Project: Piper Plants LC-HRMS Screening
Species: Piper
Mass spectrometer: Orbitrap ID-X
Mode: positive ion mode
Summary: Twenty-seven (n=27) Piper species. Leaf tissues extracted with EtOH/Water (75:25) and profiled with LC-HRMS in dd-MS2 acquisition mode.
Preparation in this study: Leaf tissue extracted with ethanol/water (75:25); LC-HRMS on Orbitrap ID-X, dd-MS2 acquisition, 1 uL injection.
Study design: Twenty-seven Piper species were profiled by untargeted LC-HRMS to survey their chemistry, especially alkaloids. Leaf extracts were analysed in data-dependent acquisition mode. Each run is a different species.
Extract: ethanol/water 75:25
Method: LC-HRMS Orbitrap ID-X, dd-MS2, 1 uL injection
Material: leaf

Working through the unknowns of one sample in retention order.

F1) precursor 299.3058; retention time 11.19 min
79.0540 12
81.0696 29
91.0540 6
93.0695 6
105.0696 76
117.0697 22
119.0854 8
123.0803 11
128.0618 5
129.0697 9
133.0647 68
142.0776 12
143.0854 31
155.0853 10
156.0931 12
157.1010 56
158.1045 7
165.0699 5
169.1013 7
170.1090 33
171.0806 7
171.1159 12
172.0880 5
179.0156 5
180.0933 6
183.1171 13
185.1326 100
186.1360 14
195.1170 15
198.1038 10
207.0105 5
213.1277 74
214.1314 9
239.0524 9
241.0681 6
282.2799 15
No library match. No confident formula. Small ions: 93.0695 C7H9+, 91.0540 C7H7+, 81.0696 C6H9+, 79.0540 C6H7+.

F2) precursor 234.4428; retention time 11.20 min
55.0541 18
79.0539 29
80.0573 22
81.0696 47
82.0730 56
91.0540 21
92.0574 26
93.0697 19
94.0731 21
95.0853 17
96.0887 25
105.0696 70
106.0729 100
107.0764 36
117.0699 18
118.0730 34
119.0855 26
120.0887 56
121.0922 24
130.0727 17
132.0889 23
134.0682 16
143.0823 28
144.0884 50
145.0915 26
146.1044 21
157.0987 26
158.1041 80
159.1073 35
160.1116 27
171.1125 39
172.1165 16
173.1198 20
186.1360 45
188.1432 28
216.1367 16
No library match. No confident formula.

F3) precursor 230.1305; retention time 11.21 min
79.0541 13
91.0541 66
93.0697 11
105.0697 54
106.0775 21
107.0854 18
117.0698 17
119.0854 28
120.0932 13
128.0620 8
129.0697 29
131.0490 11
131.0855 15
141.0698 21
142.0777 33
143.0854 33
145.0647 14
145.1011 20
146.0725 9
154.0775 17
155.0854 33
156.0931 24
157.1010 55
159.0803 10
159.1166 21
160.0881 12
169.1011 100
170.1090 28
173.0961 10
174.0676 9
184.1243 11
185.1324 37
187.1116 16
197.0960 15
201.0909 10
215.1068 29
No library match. No confident formula. Mass differences fit CH2O2 to 184.1243, C2H4O2 to 170.1090. Small ions: 169.1011 C13H13+, 159.1166 C12H15+, 157.1010 C12H13+, 155.0854 C12H11+, 145.1011 C11H13+, 143.0854 C11H11+, 141.0698 C11H9+, 131.0855 C10H11+, 129.0697 C10H9+, 119.0854 C9H11+, 117.0698 C9H9+, 107.0854 C8H11+, 105.0697 C8H9+, 93.0697 C7H9+, 91.0541 C7H7+, 79.0541 C6H7+.

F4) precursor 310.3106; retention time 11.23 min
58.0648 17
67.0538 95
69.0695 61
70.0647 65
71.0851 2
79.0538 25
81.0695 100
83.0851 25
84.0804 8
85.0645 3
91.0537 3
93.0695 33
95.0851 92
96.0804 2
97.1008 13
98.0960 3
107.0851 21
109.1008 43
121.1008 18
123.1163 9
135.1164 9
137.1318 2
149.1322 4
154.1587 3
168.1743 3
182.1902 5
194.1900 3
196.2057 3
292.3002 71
Composition C20H40NO+; not identified further.
Fragment ions: 292.3002 = C20H38N+ (H2O lost); 182.1902 = C12H24N+; 149.1322 = C11H17+; 135.1164 = C10H15+; 123.1163 = C9H15+; 121.1008 = C9H13+; 109.1008 = C8H13+; 107.0851 = C8H11+; 97.1008 = C7H13+; 95.0851 = C7H11+; 93.0695 = C7H9+; 84.0804 = C5H10N+; 83.0851 = C6H11+; 81.0695 = C6H9+; 79.0538 = C6H7+; 70.0647 = C4H8N+; 69.0695 = C5H9+; 67.0538 = C5H7+; 58.0648 = C3H8N+
Structure candidates for C20H39NO [M+H]+, most likely first: 0.16 2-aminoicos-11-en-3-one, CCCCCCCCC=CCCCCCCCC(=O)C(C)N; 0.84 something else

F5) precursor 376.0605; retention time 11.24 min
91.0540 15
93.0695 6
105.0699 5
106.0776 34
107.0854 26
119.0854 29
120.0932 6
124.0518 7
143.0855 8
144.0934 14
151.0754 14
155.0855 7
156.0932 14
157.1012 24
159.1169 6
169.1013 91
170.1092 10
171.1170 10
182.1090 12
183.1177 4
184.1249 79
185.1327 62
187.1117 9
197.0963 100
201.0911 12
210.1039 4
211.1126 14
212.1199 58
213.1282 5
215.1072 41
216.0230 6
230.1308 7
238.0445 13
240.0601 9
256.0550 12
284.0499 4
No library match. No confident formula. Small ions: 171.1170 C13H15+, 169.1013 C13H13+, 159.1169 C12H15+, 157.1012 C12H13+, 155.0855 C12H11+, 151.0754 C9H11O2+, 143.0855 C11H11+, 119.0854 C9H11+, 107.0854 C8H11+, 93.0695 C7H9+, 91.0540 C7H7+.

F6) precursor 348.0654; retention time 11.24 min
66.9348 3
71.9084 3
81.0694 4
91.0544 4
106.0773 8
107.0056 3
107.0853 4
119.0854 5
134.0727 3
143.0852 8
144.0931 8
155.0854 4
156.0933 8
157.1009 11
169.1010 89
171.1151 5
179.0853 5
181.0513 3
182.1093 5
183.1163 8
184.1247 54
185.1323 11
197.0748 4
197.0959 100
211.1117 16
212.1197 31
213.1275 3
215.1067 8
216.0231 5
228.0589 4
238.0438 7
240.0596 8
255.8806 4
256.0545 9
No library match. No confident formula. Small ions: 169.1010 C13H13+, 157.1009 C12H13+, 143.0852 C11H11+.

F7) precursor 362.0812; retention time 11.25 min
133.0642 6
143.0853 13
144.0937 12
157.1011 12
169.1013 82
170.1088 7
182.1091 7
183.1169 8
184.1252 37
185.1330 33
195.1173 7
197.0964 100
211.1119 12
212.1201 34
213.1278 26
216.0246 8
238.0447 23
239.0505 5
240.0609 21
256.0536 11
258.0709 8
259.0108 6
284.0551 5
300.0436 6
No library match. No confident formula. Small ions: 169.1013 C13H13+, 157.1011 C12H13+, 143.0853 C11H11+.

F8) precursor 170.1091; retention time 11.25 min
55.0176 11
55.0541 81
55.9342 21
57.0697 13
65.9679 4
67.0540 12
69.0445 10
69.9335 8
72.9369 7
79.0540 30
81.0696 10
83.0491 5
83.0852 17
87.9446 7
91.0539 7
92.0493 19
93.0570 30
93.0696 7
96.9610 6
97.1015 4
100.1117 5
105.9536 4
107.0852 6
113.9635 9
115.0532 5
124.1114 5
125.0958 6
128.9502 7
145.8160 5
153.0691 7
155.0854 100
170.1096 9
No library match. No confident formula. Small ions: 155.0854 C12H11+, 91.0539 C7H7+.

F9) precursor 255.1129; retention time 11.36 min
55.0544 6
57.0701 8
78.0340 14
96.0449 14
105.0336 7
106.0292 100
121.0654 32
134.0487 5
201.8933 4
Tentatively COc1ccc(C(O)CNC(=O)c2cccnc2)cc1 or a related isomer (C15H16N2O3, [M+H-H2O]+).
Fragment ions: 121.0654 = C8H9O+; 106.0292 = C6H4NO+; 105.0336 = C7H5O+; 96.0449 = C5H6NO+; 78.0340 = C5H4N+; 57.0701 = C4H9+; 55.0544 = C4H7+
Structure candidates, most likely first: 0.41 COc1ccc(C(O)CNC(=O)c2cccnc2)cc1 as [M+H-H2O]+; 0.07 N-[(Z)-2-(4-methoxyphenyl)ethenyl]pyridine-3-carboxamide, COc1ccc(C=CNC(=O)c2cccnc2)cc1 as [M+H]+; 0.52 something else

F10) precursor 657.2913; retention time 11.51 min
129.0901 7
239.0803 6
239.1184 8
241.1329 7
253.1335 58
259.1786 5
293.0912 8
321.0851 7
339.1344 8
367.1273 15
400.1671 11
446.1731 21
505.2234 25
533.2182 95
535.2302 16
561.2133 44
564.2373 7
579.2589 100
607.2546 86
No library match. No confident formula.

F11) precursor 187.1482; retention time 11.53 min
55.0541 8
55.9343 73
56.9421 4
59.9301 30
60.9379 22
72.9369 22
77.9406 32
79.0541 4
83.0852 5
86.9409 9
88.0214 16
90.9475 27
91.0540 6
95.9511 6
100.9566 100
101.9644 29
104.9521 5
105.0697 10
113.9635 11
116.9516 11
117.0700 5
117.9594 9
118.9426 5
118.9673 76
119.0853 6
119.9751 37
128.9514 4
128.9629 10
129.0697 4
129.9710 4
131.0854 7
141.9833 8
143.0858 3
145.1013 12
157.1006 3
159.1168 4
Tentative composition C14H19+. The call may need more than this one scan. Some main peaks are unassigned, so the spectrum may be mixed.

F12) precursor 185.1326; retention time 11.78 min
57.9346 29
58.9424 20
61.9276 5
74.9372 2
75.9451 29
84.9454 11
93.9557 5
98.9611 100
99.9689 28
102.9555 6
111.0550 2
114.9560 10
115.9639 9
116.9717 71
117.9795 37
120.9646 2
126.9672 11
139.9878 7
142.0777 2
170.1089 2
Tentative composition C14H17+. May be an in-source fragment. Some main peaks are unassigned, so the spectrum may be mixed.

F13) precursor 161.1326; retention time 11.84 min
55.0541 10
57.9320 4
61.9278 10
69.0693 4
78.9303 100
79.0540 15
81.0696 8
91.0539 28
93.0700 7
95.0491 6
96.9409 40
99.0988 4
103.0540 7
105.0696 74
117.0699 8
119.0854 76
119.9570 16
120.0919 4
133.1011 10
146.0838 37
Tentative composition C12H17+.

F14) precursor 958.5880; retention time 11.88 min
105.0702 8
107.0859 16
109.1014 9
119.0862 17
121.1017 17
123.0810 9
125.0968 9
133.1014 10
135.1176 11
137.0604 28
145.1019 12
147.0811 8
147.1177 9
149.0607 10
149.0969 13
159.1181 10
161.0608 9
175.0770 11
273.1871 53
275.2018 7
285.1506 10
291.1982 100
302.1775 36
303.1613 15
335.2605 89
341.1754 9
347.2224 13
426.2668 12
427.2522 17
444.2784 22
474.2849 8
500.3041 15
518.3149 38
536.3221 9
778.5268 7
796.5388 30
Tentatively 001, RAD, COC1CC2CCC(C)C(O)(O2)C(=O)C(=O)N2CCCCC2C(=O)OC(C(C)CC2CCC(OCCO)C(OC)C2)CC(=O)C(C)C=C(C)C(O)C(OC)C(=O)C(C)CC(C)C=CC=CC=C1C (C53H83NO14, [M+H]+). Likely class: Peptidomimetics.
Fragment ions: 778.5268 = C47H72NO8+; 536.3221 = C29H46NO8+; 518.3149 = C22H48NO12+; 500.3041 = C22H46NO11+; 474.2849 = C27H40NO6+; 444.2784 = C19H42NO10+; 427.2522 = C19H39O10+; 347.2224 = C21H31O4+; 341.1754 = C21H25O4+; 335.2605 = C24H33N+•; 303.1613 = C21H21NO+•; 291.1982 = C21H25N+•; 147.0811 = C10H11O+; 145.1019 = C11H13+; 137.0604 = C8H9O2+; 133.1014 = C10H13+; 125.0968 = C8H13O+; 123.0810 = C8H11O+; 121.1017 = C9H13+; 119.0862 = C9H11+; 109.1014 = C8H13+; 107.0859 = C8H11+; 105.0702 = C8H9+
Structure candidates for C53H83NO14 [M+H]+, most likely first: 0.58 001, RAD, COC1CC2CCC(C)C(O)(O2)C(=O)C(=O)N2CCCCC2C(=O)OC(C(C)CC2CCC(OCCO)C(OC)C2)CC(=O)C(C)C=C(C)C(O)C(OC)C(=O)C(C)CC(C)C=CC=CC=C1C; 0.07 COC(CC1CCC(C)C(O)(C(=O)C(=O)N2CCCCC2C(=O)O)O1)C(C)=CC=CC=CC(C)CC(C)C(=O)C(OC)C(O)C(C)=CC(C)C(=O)C=CC(C)CC1CCC(OCCO)C(OC)C1; 0.35 something else

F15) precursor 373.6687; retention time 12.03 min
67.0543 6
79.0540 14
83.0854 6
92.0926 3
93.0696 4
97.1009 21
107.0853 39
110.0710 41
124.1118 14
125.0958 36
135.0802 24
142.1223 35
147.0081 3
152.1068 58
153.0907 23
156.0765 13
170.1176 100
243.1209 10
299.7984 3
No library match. No confident formula. Small ions: 170.1176 C9H16NO2+, 156.0765 C6H10N3O2+, 152.1068 C9H14NO+, 142.1223 C8H16NO+, 135.0802 C9H11O+, 125.0958 C8H13O+, 124.1118 C8H14N+, 110.0710 C5H8N3+, 107.0853 C8H11+, 97.1009 C7H13+, 83.0854 C6H11+, 79.0540 C6H7+, 67.0543 C5H7+.

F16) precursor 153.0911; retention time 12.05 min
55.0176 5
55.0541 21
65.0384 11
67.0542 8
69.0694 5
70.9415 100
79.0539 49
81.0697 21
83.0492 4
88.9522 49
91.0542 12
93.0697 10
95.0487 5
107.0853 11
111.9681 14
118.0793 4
Composition C9H13O2+; not identified further. Some main peaks are unassigned, so the spectrum may be mixed.
